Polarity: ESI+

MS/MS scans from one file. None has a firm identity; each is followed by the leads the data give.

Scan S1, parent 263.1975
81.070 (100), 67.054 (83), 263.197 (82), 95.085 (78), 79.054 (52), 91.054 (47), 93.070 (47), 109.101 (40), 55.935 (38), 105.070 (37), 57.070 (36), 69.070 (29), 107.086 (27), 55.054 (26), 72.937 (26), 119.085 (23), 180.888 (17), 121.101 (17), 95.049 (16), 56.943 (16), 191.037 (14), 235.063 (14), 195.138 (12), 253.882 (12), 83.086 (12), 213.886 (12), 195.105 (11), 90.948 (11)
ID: Best ion formula, uncertain: C12H27N2O4+. This spectrum alone may not be enough to confirm it. Confidence 0.78.
Candidates for C6H13NO2 [2M+H]+, with the chance of each: Leucine, CC(C)CC(N)C(=O)O 0.30; Isoleucine, CCC(C)C(N)C(=O)O 0.09; Norleucine, CCCCC(N)C(=O)O 0.03; not listed 0.58
Fragment ions: m/z 55.054 C4H7+; m/z 57.070 C4H9+; m/z 67.054 C5H7+; m/z 69.070 C5H9+; m/z 79.054 C6H7+; m/z 81.070 C6H9+; m/z 83.086 C6H11+; m/z 91.054 C7H7+; m/z 93.070 C7H9+; m/z 95.049 C6H7O+; m/z 95.085 C7H11+; m/z 105.070 C8H9+; m/z 107.086 C8H11+; m/z 109.101 C8H13+; m/z 119.085 C9H11+; m/z 121.101 C9H13+; m/z 263.197 C12H27N2O4+ precursor

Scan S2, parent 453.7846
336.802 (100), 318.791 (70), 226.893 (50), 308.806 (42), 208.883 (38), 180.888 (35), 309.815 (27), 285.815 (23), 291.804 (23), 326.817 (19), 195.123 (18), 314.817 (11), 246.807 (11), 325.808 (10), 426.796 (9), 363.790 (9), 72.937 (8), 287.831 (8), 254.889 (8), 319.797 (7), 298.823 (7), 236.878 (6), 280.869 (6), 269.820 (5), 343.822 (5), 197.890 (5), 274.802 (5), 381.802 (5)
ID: Likely inorganic or metal-containing ion. Confidence 0.80.

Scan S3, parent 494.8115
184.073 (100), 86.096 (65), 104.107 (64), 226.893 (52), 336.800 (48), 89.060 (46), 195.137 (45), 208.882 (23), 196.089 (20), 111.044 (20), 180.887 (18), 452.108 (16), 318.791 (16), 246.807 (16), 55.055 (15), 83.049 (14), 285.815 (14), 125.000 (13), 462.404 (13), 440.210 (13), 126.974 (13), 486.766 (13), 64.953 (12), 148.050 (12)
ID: Low-mass fragments fit 111.044 C6H7O2+, 104.107 C5H14NO+, 89.060 C4H9O2+, 86.096 C5H12N+, 83.049 C5H7O+, 55.055 C4H7+.

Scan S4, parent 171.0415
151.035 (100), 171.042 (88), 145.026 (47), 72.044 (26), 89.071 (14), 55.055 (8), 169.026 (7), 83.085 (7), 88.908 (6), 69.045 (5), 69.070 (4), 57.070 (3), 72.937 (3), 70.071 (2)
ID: Losses from the precursor: HF to 151.035. Low-mass fragments fit 89.071 C3H9N2O+, 72.044 C3H6NO+, 69.045 C3H5N2+.

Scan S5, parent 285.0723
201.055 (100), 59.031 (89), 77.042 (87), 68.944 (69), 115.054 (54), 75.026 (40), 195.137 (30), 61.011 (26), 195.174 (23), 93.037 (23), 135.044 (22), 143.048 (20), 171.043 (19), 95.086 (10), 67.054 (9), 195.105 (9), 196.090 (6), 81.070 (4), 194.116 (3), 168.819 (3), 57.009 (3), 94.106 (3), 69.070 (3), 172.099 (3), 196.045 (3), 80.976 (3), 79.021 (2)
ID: Low-mass fragments fit 115.054 C9H7+, 95.086 C7H11+, 67.054 C5H7+.

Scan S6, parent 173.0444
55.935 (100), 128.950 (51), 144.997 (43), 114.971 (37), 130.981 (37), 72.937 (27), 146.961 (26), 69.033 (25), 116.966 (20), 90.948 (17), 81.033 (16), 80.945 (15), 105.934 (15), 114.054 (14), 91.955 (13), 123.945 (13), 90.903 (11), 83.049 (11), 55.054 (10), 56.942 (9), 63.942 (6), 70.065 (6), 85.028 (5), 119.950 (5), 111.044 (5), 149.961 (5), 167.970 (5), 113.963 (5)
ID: Best ion formula, uncertain: C7H9O5+. This spectrum alone may not be enough to confirm it. Some main peaks are unassigned, so the spectrum may be mixed.

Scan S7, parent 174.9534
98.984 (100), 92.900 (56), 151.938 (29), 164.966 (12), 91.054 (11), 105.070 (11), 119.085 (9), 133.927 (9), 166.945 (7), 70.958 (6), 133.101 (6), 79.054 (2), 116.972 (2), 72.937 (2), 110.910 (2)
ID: Likely inorganic or metal-containing ion. Confidence 0.80.

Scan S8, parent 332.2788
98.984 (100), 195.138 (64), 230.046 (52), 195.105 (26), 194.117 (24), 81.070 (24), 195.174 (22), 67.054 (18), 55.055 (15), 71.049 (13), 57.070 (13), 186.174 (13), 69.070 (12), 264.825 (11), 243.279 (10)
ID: Low-mass fragments fit 81.070 C6H9+, 71.049 C4H7O+, 69.070 C5H9+, 67.054 C5H7+, 57.070 C4H9+, 55.055 C4H7+.
